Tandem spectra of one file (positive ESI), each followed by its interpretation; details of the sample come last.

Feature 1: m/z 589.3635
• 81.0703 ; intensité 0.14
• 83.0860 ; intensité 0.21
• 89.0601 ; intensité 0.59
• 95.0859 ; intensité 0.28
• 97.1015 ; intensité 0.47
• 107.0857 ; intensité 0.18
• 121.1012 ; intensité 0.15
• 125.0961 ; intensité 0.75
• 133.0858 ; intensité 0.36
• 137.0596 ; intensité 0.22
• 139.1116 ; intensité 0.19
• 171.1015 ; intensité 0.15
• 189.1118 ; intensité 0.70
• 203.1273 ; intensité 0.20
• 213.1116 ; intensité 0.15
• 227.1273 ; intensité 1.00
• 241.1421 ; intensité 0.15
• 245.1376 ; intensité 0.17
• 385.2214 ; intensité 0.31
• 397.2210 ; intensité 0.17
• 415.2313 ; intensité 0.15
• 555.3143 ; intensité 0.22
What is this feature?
Low-mass fragments fit 171.1015 C9H15O3+, 139.1116 C9H15O+, 125.0961 C8H13O+, 121.1012 C9H13+, 107.0857 C8H11+, 97.1015 C7H13+, 95.0859 C7H11+, 89.0601 C4H9O2+, 83.0860 C6H11+, 81.0703 C6H9+. Often a marker: 89.0601 (polyethylene glycol unit); isomers are possible. No confident formula. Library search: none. Retention time: 4.9 min.

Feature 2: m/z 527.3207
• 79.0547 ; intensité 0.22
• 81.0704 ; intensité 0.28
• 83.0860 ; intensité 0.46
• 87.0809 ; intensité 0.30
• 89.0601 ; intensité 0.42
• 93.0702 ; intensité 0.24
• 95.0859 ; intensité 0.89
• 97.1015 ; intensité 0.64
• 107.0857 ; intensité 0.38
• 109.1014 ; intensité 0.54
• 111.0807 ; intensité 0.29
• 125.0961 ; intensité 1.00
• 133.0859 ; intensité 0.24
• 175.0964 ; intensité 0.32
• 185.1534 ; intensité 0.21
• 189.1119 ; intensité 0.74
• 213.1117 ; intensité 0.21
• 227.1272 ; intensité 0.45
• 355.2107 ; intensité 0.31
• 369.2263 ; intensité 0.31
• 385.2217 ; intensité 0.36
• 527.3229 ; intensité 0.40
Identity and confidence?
Candidate ion formulas, none certain: C28H47O9+ 0.81. Under C28H47O9+: peaks explained: 385.2217 C20H33O7+, 369.2263 C20H33O6+, 355.2107 C19H31O6+, 227.1272 C12H19O4+, 213.1117 C11H17O4+, 189.1119 C9H17O4+, 185.1534 C11H21O2+, 175.0964 C8H15O4+, 125.0961 C8H13O+, 111.0807 C7H11O+, 109.1014 C8H13+, 107.0857 C8H11+, 97.1015 C7H13+, 95.0859 C7H11+, 93.0702 C7H9+, 89.0601 C4H9O2+, 87.0809 C5H11O+, 83.0860 C6H11+, 81.0704 C6H9+, 79.0547 C6H7+. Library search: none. Retention time: 4.9 min.

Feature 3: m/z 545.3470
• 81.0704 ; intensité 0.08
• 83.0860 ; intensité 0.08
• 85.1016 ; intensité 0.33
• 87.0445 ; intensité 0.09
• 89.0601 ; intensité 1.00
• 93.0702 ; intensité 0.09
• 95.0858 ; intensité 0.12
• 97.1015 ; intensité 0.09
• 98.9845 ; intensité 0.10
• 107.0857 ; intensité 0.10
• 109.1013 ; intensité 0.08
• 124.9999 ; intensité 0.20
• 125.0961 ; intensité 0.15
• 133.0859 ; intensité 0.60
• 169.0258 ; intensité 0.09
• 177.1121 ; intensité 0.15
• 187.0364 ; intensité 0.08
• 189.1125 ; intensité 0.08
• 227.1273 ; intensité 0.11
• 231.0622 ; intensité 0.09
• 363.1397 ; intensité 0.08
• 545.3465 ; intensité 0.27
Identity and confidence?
Tentative composition C30H50NaO7+. Another ion of the same compound would help confirm this. Retention time: 5.0 min.
Assigned peaks: m/z 545.3465 precursor; m/z 231.0622 C11H12NaO4+; m/z 227.1273 C12H19O4+; m/z 189.1125 C9H17O4+; m/z 187.0364 C9H8NaO3+; m/z 169.0258 C9H6NaO2+; m/z 125.0961 C8H13O+; m/z 109.1013 C8H13+; m/z 107.0857 C8H11+; m/z 97.1015 C7H13+; m/z 95.0858 C7H11+; m/z 93.0702 C7H9+; m/z 87.0445 C4H7O2+; m/z 85.1016 C6H13+; m/z 83.0860 C6H11+; m/z 81.0704 C6H9+

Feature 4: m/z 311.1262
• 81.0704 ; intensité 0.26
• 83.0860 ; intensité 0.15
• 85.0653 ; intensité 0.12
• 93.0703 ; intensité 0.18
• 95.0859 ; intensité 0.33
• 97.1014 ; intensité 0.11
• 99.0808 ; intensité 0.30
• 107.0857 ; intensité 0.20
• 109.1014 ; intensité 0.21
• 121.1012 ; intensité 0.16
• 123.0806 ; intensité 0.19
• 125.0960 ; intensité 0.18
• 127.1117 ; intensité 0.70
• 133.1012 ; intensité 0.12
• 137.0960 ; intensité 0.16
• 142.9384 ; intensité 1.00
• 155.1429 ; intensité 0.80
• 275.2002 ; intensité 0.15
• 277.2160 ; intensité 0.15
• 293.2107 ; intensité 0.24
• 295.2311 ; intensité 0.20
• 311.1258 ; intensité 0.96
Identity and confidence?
Low-mass fragments fit 155.1429 C10H19O+, 137.0960 C9H13O+, 127.1117 C8H15O+, 125.0960 C8H13O+, 123.0806 C8H11O+, 121.1012 C9H13+, 109.1014 C8H13+, 107.0857 C8H11+, 99.0808 C6H11O+, 97.1014 C7H13+, 95.0859 C7H11+, 93.0703 C7H9+, 85.0653 C5H9O+, 83.0860 C6H11+, 81.0704 C6H9+. No confident formula. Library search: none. Retention time: 5.0 min.

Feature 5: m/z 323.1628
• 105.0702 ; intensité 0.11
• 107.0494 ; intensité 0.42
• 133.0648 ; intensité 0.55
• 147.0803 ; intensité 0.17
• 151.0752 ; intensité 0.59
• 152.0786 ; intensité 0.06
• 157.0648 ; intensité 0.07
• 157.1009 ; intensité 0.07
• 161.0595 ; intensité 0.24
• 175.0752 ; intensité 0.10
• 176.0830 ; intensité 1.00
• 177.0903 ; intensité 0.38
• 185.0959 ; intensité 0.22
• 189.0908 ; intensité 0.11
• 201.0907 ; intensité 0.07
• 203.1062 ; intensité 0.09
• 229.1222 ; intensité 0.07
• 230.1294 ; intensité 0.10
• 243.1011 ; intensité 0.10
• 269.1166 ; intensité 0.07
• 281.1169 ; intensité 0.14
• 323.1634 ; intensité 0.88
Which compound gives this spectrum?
Mass differences fit C3H6 to 281.1169. Candidate ion formulas, none certain: C21H23O3+ 0.57. Under C21H23O3+: assigned ions: 281.1169 C18H17O3+, 269.1166 C17H17O3+, 243.1011 C15H15O3+, 229.1222 C15H17O2+, 203.1062 C13H15O2+, 201.0907 C13H13O2+, 189.0908 C12H13O2+, 185.0959 C13H13O+, 177.0903 C11H13O2+, 175.0752 C11H11O2+, 161.0595 C10H9O2+, 157.1009 C12H13+, 157.0648 C11H9O+, 151.0752 C9H11O2+, 147.0803 C10H11O+, 133.0648 C9H9O+, 107.0494 C7H7O+, 105.0702 C8H9+. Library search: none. Retention time: 5.0 min.

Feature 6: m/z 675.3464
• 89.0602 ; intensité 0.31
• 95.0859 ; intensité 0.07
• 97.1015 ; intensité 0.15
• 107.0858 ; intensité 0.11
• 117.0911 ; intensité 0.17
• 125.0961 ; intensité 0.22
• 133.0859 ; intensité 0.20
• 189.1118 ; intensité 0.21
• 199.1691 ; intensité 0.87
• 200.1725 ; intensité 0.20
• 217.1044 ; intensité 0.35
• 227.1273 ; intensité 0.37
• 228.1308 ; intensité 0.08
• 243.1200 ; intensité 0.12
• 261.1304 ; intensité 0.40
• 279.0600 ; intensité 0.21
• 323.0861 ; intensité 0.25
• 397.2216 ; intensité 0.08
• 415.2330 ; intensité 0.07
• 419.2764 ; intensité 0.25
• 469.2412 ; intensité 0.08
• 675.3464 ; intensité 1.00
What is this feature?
Tentative composition C31H57NaO12P+. Another ion of the same compound would help confirm this. Retention time: 5.0 min.
Assigned peaks: m/z 675.3464 precursor; m/z 419.2764 C23H40NaO5+; m/z 415.2330 C21H35O8+; m/z 279.0600 C8H17NaO7P+; m/z 261.1304 C10H22NaO6+; m/z 243.1200 C10H20NaO5+; m/z 227.1273 C12H19O4+; m/z 217.1044 C8H18NaO5+; m/z 199.1691 C12H23O2+; m/z 189.1118 C9H17O4+; m/z 125.0961 C8H13O+; m/z 117.0911 C6H13O2+; m/z 107.0858 C8H11+; m/z 97.1015 C7H13+; m/z 95.0859 C7H11+; m/z 89.0602 C4H9O2+

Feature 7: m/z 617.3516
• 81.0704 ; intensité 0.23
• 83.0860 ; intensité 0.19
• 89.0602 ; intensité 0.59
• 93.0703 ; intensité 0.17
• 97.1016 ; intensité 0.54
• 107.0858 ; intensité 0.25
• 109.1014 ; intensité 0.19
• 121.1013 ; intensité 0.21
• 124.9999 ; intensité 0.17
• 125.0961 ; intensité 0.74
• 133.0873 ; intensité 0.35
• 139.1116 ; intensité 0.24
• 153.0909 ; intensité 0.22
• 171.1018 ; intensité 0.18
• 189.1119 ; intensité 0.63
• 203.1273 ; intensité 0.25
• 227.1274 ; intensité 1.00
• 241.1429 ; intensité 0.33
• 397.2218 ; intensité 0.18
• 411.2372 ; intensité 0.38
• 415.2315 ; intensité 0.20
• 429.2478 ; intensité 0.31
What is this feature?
Tentative composition C31H53O12+. Retention time: 5.0 min.
Assigned peaks: m/z 429.2478 C22H37O8+; m/z 415.2315 C21H35O8+; m/z 411.2372 C22H35O7+; m/z 397.2218 C21H33O7+; m/z 241.1429 C13H21O4+; m/z 227.1274 C12H19O4+; m/z 203.1273 C10H19O4+; m/z 189.1119 C9H17O4+; m/z 171.1018 C9H15O3+; m/z 153.0909 C9H13O2+; m/z 139.1116 C9H15O+; m/z 125.0961 C8H13O+; m/z 121.1013 C9H13+; m/z 109.1014 C8H13+; m/z 107.0858 C8H11+; m/z 97.1016 C7H13+; m/z 93.0703 C7H9+; m/z 89.0602 C4H9O2+; m/z 83.0860 C6H11+; m/z 81.0704 C6H9+

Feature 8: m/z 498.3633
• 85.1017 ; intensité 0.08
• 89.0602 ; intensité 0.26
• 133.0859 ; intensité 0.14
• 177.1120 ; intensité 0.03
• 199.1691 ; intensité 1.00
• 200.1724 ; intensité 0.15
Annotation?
[M+NH4]+ of C24H48O9, probably CCCCCCCCCC(=O)OCCOCCOCCOCCOCCOCCOCCO. Class: Fatty Acyls. Retention time: 5.0 min.
Chance of each structure for C24H48O9 [M+NH4]+: CCCCCCCCCC(=O)OCCOCCOCCOCCOCCOCCOCCO (0.71); none of these (0.29)
Assigned peaks: m/z 199.1691 C12H23O2+; m/z 89.0602 C4H9O2+; m/z 85.1017 C6H13+

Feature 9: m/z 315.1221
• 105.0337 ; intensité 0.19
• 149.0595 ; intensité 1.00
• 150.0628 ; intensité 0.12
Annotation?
Likely Diethylene glycol dibenzoate, O=C(OCCOCCOC(=O)c1ccccc1)c1ccccc1 or a close isomer (C18H18O5, [M+H]+). Retention time: 5.0 min.
Chance of each structure for C18H18O5 [M+H]+: Diethylene glycol dibenzoate, O=C(OCCOCCOC(=O)c1ccccc1)c1ccccc1 (0.42); none of these (0.58)
Assigned peaks: m/z 149.0595 C9H9O2+; m/z 105.0337 C7H5O+

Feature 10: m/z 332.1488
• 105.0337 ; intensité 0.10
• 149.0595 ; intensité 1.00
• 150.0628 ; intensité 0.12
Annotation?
[M+NH4]+ of C18H18O5, probably Diethylene glycol dibenzoate, O=C(OCCOCCOC(=O)c1ccccc1)c1ccccc1. Class: Benzene and substituted derivatives. Retention time: 5.0 min.
Chance of each structure for C18H18O5 [M+NH4]+: Diethylene glycol dibenzoate, O=C(OCCOCCOC(=O)c1ccccc1)c1ccccc1 (0.86); none of these (0.14)
Assigned peaks: m/z 149.0595 C9H9O2+; m/z 105.0337 C7H5O+ benzoyl

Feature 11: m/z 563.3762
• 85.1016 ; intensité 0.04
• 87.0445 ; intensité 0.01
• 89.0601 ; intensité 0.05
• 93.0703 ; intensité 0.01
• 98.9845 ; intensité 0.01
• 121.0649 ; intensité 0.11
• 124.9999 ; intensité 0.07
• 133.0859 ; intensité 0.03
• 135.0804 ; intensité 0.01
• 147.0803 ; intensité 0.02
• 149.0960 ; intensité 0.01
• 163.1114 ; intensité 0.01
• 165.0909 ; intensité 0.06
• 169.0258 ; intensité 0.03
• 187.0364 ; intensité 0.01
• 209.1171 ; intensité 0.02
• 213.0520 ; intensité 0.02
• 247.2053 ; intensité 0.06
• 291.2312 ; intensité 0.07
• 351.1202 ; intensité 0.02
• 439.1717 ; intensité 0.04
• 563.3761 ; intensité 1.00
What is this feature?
Tentatively CCCCCCCCCOCCOCCOCCOCCOCCOCCOCCOCCOCCO (C27H56O10, [M+Na]+). Class: Organooxygen compounds. Another ion of the same compound would help confirm this. Retention time: 5.0 min.
Assigned peaks: m/z 563.3761 precursor; m/z 291.2312 C19H31O2+; m/z 247.2053 C17H27O+; m/z 209.1171 C12H17O3+; m/z 165.0909 C10H13O2+; m/z 163.1114 C11H15O+; m/z 149.0960 C10H13O+; m/z 147.0803 C10H11O+; m/z 135.0804 C9H11O+; m/z 121.0649 C8H9O+; m/z 93.0703 C7H9+; m/z 89.0601 C4H9O2+; m/z 87.0445 C4H7O2+; m/z 85.1016 C6H13+

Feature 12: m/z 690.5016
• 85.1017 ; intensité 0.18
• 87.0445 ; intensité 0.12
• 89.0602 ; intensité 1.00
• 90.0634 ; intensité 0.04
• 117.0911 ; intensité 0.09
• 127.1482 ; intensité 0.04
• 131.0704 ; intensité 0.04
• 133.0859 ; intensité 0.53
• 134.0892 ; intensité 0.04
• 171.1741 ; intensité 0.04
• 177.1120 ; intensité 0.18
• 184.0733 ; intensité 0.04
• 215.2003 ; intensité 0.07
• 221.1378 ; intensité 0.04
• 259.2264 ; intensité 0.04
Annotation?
Tentative composition C33H72NO13+. Another ion of the same compound would help confirm this. Retention time: 5.1 min.
Assigned peaks: m/z 259.2264 C15H31O3+; m/z 221.1378 C10H21O5+; m/z 215.2003 C13H27O2+; m/z 117.0911 C6H13O2+; m/z 89.0602 C4H9O2+; m/z 87.0445 C4H7O2+; m/z 85.1017 C6H13+

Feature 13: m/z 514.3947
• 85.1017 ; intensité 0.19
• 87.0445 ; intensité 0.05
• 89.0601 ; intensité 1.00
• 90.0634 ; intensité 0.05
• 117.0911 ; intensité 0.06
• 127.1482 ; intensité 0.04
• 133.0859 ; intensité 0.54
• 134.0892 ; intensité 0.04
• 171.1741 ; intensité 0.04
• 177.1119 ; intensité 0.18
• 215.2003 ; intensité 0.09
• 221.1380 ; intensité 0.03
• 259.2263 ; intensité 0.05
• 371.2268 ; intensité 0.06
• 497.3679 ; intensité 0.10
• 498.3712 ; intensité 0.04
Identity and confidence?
Tentatively CCCCCCCCCOCCOCCOCCOCCOCCOCCOCCOCCO (C25H52O9, [M+NH4]+). Class: Organooxygen compounds. Retention time: 5.1 min.
Chance of each structure for C25H52O9 [M+NH4]+: CCCCCCCCCOCCOCCOCCOCCOCCOCCOCCOCCO (0.65); none of these (0.35)
Assigned peaks: m/z 497.3679 C25H53O9+; m/z 371.2268 C16H35O9+; m/z 259.2263 C15H31O3+; m/z 215.2003 C13H27O2+; m/z 117.0911 C6H13O2+; m/z 89.0601 C4H9O2+; m/z 87.0445 C4H7O2+; m/z 85.1017 C6H13+

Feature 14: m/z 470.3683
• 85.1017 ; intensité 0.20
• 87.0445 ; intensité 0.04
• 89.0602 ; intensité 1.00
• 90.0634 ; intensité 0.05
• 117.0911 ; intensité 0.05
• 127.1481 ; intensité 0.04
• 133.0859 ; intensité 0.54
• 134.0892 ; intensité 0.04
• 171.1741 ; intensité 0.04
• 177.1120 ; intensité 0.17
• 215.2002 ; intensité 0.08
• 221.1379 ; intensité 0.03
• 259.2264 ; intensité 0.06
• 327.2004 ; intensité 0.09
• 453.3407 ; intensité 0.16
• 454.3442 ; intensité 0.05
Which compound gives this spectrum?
Tentatively CCCCCCCCCOCCOCCOCCOCCOCCOCCOCCO (C23H48O8, [M+NH4]+). Retention time: 5.1 min.
Chance of each structure for C23H48O8 [M+NH4]+: CCCCCCCCCOCCOCCOCCOCCOCCOCCOCCO (0.62); none of these (0.38)
Assigned peaks: m/z 453.3407 C23H49O8+; m/z 327.2004 C14H31O8+; m/z 215.2002 C13H27O2+; m/z 127.1481 C9H19+; m/z 117.0911 C6H13O2+; m/z 89.0602 C4H9O2+; m/z 85.1017 C6H13+

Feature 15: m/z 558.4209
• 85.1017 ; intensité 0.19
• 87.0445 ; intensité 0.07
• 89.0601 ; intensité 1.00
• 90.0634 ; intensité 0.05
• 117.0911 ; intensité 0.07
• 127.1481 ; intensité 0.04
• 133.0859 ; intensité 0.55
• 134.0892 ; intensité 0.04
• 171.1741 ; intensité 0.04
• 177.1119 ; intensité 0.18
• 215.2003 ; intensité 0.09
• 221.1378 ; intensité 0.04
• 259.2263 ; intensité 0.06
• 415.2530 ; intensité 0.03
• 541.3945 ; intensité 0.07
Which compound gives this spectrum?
Tentatively CCCCCCCCCOCCOCCOCCOCCOCCOCCOCCOCCOCCO (C27H56O10, [M+NH4]+). Class: Organooxygen compounds. Retention time: 5.1 min.
Chance of each structure for C27H56O10 [M+NH4]+: CCCCCCCCCOCCOCCOCCOCCOCCOCCOCCOCCOCCO (0.70); none of these (0.30)
Assigned peaks: m/z 541.3945 C27H57O10+; m/z 259.2263 C15H31O3+; m/z 215.2003 C13H27O2+; m/z 171.1741 C11H23O+; m/z 117.0911 C6H13O2+; m/z 89.0601 C4H9O2+; m/z 87.0445 C4H7O2+; m/z 85.1017 C6H13+

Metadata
Source given for the study: drinking fountain
MS platform: Q Exactive
Preparation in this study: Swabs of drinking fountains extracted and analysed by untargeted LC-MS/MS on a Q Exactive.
Material: drinking fountain swab
Setting: public drinking fountain
Title: Wide MS Course Human Habitat Group 5
